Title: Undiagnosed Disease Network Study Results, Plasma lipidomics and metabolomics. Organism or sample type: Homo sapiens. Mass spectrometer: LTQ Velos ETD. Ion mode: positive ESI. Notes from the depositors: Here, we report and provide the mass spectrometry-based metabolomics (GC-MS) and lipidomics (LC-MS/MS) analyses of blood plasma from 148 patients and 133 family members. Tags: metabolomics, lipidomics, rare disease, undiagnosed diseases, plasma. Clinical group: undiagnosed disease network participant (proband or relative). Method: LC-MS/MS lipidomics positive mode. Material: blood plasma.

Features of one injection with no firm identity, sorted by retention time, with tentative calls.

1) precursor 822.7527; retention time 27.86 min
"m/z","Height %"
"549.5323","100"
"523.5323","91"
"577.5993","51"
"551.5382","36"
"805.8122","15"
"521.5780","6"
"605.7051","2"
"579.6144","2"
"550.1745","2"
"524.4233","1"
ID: Composition C51H100NO6+; not identified further. A better scan would help confirm this.

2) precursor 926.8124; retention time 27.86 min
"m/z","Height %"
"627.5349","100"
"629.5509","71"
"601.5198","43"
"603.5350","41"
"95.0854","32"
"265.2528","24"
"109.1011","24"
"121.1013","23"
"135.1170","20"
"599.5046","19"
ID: Ion formula probably C59H108NO6+.
Peak formulas, by exact mass: 95.0854: C7H11+ | 109.1011: C8H13+ | 121.1013: C9H13+ | 135.1170: C10H15+ | 265.2528: C18H33O+ | 599.5046: C39H67O4+ | 601.5198: C39H69O4+ | 603.5350: C39H71O4+ | 627.5349: C41H71O4+ | 629.5509: C41H73O4+

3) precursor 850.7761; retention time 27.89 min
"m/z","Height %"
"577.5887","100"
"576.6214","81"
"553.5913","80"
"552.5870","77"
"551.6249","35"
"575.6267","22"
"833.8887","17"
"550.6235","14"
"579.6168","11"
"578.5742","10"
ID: Ion formula probably C53H102NO6+. What was isolated is the M+2 isotope of that ion.
